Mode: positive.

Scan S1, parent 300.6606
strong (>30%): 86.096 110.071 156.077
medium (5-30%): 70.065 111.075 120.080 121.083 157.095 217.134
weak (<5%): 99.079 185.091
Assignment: Fragments with one fitting formula: 86.096 C5H12N+, 70.065 C4H8N+. Possible markers: 86.096 (leucine or isoleucine immonium), 70.065 (proline immonium). Formula: undetermined. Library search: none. RT 2.7 min.

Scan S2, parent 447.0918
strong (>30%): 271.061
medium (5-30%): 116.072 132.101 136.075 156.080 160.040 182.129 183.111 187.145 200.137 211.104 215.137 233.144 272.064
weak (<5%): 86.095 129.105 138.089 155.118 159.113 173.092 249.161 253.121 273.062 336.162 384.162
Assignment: The ion is C21H19O11+. RT 2.7 min.

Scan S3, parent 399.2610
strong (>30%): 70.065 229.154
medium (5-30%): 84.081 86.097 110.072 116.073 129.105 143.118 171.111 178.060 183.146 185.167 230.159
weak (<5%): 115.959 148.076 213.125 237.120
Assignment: Tentatively CCC(C)C(NC(=O)C1CCCN1C(=O)C(NC(=O)C(C)N)C(C)C)C(=O)O or a related isomer (C19H34N4O5, [M+H]+). RT 2.9 min.
Fragment ions: 229.154 C11H21N2O3+ | 148.076 C9H10NO+ | 143.118 C7H15N2O+ | 110.072 C5H8N3+ | 86.097 C5H12N+ | 84.081 C5H10N+ | 70.065 C4H8N+
Chance of each structure for C19H34N4O5 [M+H]+: 36% CCC(C)C(NC(=O)C1CCCN1C(=O)C(NC(=O)C(C)N)C(C)C)C(=O)O | 3% CC(C)CC(NC(=O)C1CCCN1C(=O)C(NC(=O)C(C)N)C(C)C)C(=O)O (in silico) | 61% something else

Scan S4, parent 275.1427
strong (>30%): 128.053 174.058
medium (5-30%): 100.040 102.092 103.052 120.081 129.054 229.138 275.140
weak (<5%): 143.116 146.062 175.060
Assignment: Ion formula probably C12H23N2O3S+. RT 3.0 min.
Fragment ions: 275.140 precursor | 174.058 C7H12NO2S+ | 128.053 C6H10NS+ | 120.081 C8H10N+ | 102.092 C5H12NO+ | 100.040 C4H6NO2+

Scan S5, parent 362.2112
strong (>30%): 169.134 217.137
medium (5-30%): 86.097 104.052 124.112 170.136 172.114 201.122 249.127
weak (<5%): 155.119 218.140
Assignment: Ion C16H32N3O4S+, likely [M+H]+ of C16H31N3O4S; structure open. RT 3.0 min.
Fragment ions: 249.127 C10H21N2O3S+ | 217.137 C10H21N2OS+ | 172.114 C9H18NS+ | 169.134 C9H17N2O+ | 124.112 C8H14N+ | 104.052 C4H10NS+ | 86.097 C5H12N+
Chance of each structure for C16H31N3O4S [M+H]+: 4% Met-Ile-Val, CCC(C)C(NC(=O)C(N)CCSC)C(=O)NC(C(=O)O)C(C)C | 3% Ile-Met-Val, CCC(C)C(N)C(=O)NC(CCSC)C(=O)NC(C(=O)O)C(C)C | 3% Leu-Met-Val, CSCCC(NC(=O)C(N)CC(C)C)C(=O)NC(C(=O)O)C(C)C | 90% something else

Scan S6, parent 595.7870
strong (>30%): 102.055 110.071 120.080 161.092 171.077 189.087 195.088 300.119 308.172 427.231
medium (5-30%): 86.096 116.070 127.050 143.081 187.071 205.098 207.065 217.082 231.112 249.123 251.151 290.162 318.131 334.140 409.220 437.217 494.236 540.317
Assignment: Fragments with one fitting formula: 171.077 C7H11N2O3+, 161.092 C6H13N2O3+, 143.081 C6H11N2O2+, 127.050 C5H7N2O2+, 116.070 C5H10NO2+, 110.071 C5H8N3+, 102.055 C4H8NO2+, 86.096 C5H12N+. Possible markers: 110.071 (histidine immonium), 86.096 (leucine or isoleucine immonium). Formula: undetermined. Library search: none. RT 3.3 min.

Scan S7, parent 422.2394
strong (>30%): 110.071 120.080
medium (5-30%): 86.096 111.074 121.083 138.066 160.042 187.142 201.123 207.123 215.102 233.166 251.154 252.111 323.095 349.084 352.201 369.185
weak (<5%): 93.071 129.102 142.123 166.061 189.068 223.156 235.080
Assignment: Ion formula probably C20H32N5O5+. Another ion of the same compound would help confirm this. RT 3.4 min.
Fragment ions: 252.111 C12H16N2O4+• | 251.154 C17H19N2+ | 215.102 C9H15N2O4+ | 201.123 C9H17N2O3+ | 166.061 C7H8N3O2+ | 142.123 C8H16NO+ | 138.066 C6H8N3O+ | 129.102 C6H13N2O+ | 120.080 C8H10N+ | 110.071 C5H8N3+ | 86.096 C5H12N+

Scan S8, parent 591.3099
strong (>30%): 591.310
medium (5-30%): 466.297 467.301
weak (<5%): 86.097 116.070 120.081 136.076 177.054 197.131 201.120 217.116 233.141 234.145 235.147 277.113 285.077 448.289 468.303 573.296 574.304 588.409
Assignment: Fragments with one fitting formula: 136.076 C8H10NO+, 116.070 C5H10NO2+. Formula: undetermined. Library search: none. RT 3.5 min.

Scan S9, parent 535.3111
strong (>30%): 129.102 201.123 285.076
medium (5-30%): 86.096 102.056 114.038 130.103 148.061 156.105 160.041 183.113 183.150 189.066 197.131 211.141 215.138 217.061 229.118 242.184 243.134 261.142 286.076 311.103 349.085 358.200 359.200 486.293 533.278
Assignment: Fragments with one fitting formula: 148.061 C6H6N5+, 129.102 C6H13N2O+, 86.096 C5H12N+. Formula: undetermined. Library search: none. RT 3.5 min.

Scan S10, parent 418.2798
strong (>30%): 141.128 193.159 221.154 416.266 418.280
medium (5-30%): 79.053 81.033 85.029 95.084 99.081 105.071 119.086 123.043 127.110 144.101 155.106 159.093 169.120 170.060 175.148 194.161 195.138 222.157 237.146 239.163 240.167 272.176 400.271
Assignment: Ion C21H40NO7+, likely [M+H]+ of C21H39NO7; structure open. RT 3.6 min.
Fragment ions: 418.280 precursor | 272.176 C18H24O2+• | 239.163 C14H23O3+ | 221.154 C14H21O2+ | 195.138 C12H19O2+ | 193.159 C13H21O+ | 175.148 C13H19+ | 170.060 C11H8NO+ | 155.106 C9H15O2+ | 144.101 C7H14NO2+ | 141.128 C9H17O+ | 123.043 C7H7O2+ | 119.086 C9H11+ | 99.081 C6H11O+ | 85.029 C4H5O2+ | 81.033 C5H5O+

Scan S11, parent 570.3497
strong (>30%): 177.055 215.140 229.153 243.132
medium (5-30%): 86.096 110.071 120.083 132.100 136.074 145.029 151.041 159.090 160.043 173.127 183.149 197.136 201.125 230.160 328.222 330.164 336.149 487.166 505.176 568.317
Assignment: Ion C27H48N5O8+, likely [M+H]+ of C27H47N5O8; structure open. RT 3.6 min.
Fragment ions: 336.149 C11H22N5O7+ | 330.164 C14H24N3O6+ | 328.222 C16H30N3O4+ | 243.132 C9H17N5O3+• | 230.160 C9H20N5O2+ | 183.149 C10H19N2O+ | 177.055 C10H9O3+ | 173.127 C8H17N2O2+ | 145.029 C9H5O2+ | 110.071 C5H8N3+ | 86.096 C5H12N+

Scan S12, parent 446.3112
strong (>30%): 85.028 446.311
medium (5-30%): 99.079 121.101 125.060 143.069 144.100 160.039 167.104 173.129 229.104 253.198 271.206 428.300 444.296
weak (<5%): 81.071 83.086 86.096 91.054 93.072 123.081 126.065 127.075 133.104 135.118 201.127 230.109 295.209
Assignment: Ion C23H44NO7+, likely [M+H]+ of C23H43NO7; structure open. RT 3.7 min.
Fragment ions: 446.311 precursor | 428.300 C23H42NO6+ (loss of H2O) | 201.127 C14H17O+ | 160.039 C9H6NO2+ | 143.069 C7H11O3+ | 127.075 C7H11O2+ | 125.060 C7H9O2+ | 123.081 C8H11O+ | 121.101 C9H13+ | 99.079 C6H11O+ | 91.054 C7H7+ | 86.096 C5H12N+ | 85.028 C4H5O2+ | 83.086 C6H11+ | 81.071 C6H9+

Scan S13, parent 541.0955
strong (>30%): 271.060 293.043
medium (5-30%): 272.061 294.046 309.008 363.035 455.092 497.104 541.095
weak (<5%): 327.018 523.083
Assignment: [M+Na]+ of C24H22O13; probably Malonylgenistin, O=C(O)CC(=O)OCC1OC(Oc2cc(O)c3c(=O)c(-c4ccc(O)cc4)coc3c2)C(O)C(O)C1O or a near isomer. RT 3.7 min.
Fragment ions: 541.095 precursor | 523.083 C24H20NaO12+ (loss of H2O) | 497.104 C23H22NaO11+ (loss of CO2) | 455.092 C21H20NaO10+ (loss of C3H2O3) | 363.035 C16H11O10+ | 327.018 C9H11O13+ | 309.008 C9H9O12+ | 293.043 C15H10NaO5+ | 271.060 C15H11O5+
Chance of each structure for C24H22O13 [M+Na]+: 23% Malonylgenistin, O=C(O)CC(=O)OCC1OC(Oc2cc(O)c3c(=O)c(-c4ccc(O)cc4)coc3c2)C(O)C(O)C1O | 16% O=C(O)CC(=O)OCC1OC(Oc2cc(O)c3c(=O)cc(-c4ccc(O)cc4)oc3c2)C(O)C(O)C1O | 61% something else

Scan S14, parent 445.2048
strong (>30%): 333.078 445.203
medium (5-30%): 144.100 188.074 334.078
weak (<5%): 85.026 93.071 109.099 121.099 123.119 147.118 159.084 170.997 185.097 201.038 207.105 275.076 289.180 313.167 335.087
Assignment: Ion C19H34NaO10+, likely [M+Na]+ of C19H34O10; structure open. A better scan would help confirm this. RT 3.8 min.
Fragment ions: 445.203 precursor | 333.078 C11H18NaO10+ | 289.180 C18H25O3+ | 275.076 C11H15O8+ | 185.097 C13H13O+ | 85.026 C2H6NaO2+
Chance of each structure for C19H34O10 [M+Na]+: 28% 1-Octen-3-yl primeveroside, C=CC(CCCCC)OC1OC(COC2OCC(O)C(O)C2O)C(O)C(O)C1O | 72% something else

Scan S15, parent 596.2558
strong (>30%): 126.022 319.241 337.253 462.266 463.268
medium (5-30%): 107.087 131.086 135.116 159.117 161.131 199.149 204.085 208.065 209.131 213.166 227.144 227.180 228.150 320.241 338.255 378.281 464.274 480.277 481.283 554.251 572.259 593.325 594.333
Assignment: The ion is C26H46NO10S2+. RT 4.0 min.

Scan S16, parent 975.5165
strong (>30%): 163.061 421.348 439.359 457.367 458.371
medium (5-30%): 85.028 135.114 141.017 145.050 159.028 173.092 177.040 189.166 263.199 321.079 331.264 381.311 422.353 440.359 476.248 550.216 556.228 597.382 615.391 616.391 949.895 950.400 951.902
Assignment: Fragments with one fitting formula: 173.092 C7H13N2O3+, 85.028 C4H5O2+. Formula: undetermined. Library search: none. RT 4.0 min.

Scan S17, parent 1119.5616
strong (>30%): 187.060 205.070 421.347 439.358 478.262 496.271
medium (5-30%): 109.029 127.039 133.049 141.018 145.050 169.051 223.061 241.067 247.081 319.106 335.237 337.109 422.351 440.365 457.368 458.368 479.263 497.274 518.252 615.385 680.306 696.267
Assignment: Ion C54H87O24+, likely [M+H]+ of C54H86O24; structure open. RT 4.2 min.
Fragment ions: 457.368 C30H49O3+ | 440.365 C30H48O2+• | 439.358 C30H47O2+ | 421.347 C30H45O+ | 335.237 C24H31O+ | 247.081 C10H15O7+ | 205.070 C8H13O6+ | 187.060 C8H11O5+ | 141.018 C6H5O4+ | 133.049 C5H9O4+ | 127.039 C6H7O3+ | 109.029 C6H5O2+

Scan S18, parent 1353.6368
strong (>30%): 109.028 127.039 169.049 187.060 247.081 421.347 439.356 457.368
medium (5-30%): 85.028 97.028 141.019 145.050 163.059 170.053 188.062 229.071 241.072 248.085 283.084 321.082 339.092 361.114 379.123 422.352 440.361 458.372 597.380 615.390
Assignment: Ion C63H101O31+, likely [M+H]+ of C63H100O31; structure open. RT 4.3 min.
Fragment ions: 457.368 C30H49O3+ | 439.356 C30H47O2+ | 421.347 C30H45O+ | 379.123 C15H23O11+ | 339.092 C12H19O11+ | 321.082 C12H17O10+ | 247.081 C10H15O7+ | 229.071 C10H13O6+ | 187.060 C8H11O5+ | 169.049 C8H9O4+ | 163.059 C6H11O5+ | 145.050 C6H9O4+ | 127.039 C6H7O3+ | 109.028 C6H5O2+ | 97.028 C5H5O2+ | 85.028 C4H5O2+
Chance of each structure for C63H100O31 [M+H]+: 7% CC(=O)OCC1OC(OC2C(O)COC(OC3C(O)C(C)(C)CC4C5=CCC6C7(C)CCC(OC8OC(C(=O)O)C(O)C(O)C8OC8OC(CO)C(O)C(O)C8OC8OC(CO)C(O)C(O)C8O)C(C)(CO)C7CCC6(C)C5(C)CCC43C)C2O)C(O)C(O)C1OC(C)=O (in silico) | 5% CC(=O)OCC1OC(OC2C(O)COC(OC3C(O)C(C)(C)CC4C5=CCC6C7(C)CCC(OC8OC(C(=O)O)C(O)C(O)C8OC8OC(CO)C(O)C(O)C8OC8OC(CO)C(O)C(O)C8O)C(C)(CO)C7CCC6(C)C5(C)CCC43C)C2O)C(O)C(OC(C)=O)C1O (in silico) | 88% something else

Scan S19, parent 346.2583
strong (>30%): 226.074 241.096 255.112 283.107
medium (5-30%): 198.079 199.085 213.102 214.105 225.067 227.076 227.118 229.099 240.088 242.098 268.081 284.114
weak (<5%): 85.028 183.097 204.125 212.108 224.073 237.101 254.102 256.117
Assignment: Ion formula probably C18H36NO5+. A better scan would help confirm this. Much of the strong signal is not assigned to this ion. RT 4.3 min.

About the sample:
Species: Acinonyx jubatus
Mass spectrometer: maXis
Material: feces
Extract: 50% methanol
Method: C18 UHPLC, maXis Q-TOF, positive mode
Treatment: beef-only diet
Title: SEED - Cheetah diet / livers necrosis study - Ion Identity Networking
